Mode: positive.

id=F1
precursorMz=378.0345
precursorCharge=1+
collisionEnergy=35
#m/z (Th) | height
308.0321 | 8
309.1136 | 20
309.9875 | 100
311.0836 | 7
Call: Reads as inorganic or metal-containing ion. A better scan would help confirm this. Retention 751 s.

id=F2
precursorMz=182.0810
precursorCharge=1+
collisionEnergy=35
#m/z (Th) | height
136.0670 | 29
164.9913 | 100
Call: Ion formula probably C9H12NO3+. A better scan would help confirm this. Some main peaks are unassigned, so the spectrum may be mixed. Retention 730 s.

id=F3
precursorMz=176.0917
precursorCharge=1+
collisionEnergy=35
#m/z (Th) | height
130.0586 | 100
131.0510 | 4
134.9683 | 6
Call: Ion formula probably C7H14NO4+. Some main peaks are unassigned, so the spectrum may be mixed. Retention 730 s.

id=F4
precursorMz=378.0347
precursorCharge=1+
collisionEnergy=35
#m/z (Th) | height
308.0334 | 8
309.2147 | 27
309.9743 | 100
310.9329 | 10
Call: Reads as inorganic or metal-containing ion. A better scan would help confirm this. Retention 737 s.

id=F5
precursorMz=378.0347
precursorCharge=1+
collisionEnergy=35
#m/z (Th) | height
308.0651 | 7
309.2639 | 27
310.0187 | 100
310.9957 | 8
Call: Reads as inorganic or metal-containing ion. A better scan would help confirm this. Retention 749 s.

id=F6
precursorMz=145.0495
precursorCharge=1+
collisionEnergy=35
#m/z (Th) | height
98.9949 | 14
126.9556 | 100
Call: Ion formula probably C6H9O4+. A better scan would help confirm this. Some main peaks are unassigned, so the spectrum may be mixed. Retention 739 s.

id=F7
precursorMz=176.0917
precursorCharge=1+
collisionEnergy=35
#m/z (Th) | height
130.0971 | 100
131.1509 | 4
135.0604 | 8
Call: Ion formula C7H14NO4+; adduct and structure open. A better scan would help confirm this. Some main peaks are unassigned, so the spectrum may be mixed. Retention 733 s.

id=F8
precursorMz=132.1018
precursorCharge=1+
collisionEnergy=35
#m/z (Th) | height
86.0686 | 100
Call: Ion formula C6H14NO2+; adduct and structure open. A better scan would help confirm this. Some main peaks are unassigned, so the spectrum may be mixed. Retention 740 s.

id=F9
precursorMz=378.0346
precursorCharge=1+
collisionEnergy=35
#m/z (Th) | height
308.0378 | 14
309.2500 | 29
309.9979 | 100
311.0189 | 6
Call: Reads as inorganic or metal-containing ion. A better scan would help confirm this. Retention 730 s.

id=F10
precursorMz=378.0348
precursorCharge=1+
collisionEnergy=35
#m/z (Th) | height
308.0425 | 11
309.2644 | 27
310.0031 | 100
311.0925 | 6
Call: Reads as inorganic or metal-containing ion. A better scan would help confirm this. Retention 748 s.

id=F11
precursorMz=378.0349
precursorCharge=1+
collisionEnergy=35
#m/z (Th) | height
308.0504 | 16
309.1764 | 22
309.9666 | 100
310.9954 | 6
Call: Reads as inorganic or metal-containing ion. A better scan would help confirm this. Retention 735 s.

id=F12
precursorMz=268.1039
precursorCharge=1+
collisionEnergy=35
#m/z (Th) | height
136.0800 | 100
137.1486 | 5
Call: Ion formula C10H14N5O4+; adduct and structure open. A better scan would help confirm this. Some main peaks are unassigned, so the spectrum may be mixed. Retention 753 s.

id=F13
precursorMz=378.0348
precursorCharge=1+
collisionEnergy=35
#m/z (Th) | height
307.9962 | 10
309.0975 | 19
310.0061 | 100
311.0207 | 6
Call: Reads as inorganic or metal-containing ion. A better scan would help confirm this. Retention 753 s.

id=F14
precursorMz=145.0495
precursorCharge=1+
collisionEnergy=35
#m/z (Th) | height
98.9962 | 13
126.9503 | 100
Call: Ion formula probably C6H9O4+. A better scan would help confirm this. Some main peaks are unassigned, so the spectrum may be mixed. Retention 735 s.

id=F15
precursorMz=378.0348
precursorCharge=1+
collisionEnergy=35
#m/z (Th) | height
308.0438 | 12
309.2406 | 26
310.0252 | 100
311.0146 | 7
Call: Reads as inorganic or metal-containing ion. A better scan would help confirm this. Retention 746 s.

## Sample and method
Listed for the study as a whole: Jatropha curcas, blank sample
Mass spectrometer: LTQ-Orbitrap XL (Thermo Fisher Scientific)
Sample: tissue: fruit; dev stage: stage 2; isolate: KDRI2022_SE15_JC0002; organism: Jatropha curcas
Title: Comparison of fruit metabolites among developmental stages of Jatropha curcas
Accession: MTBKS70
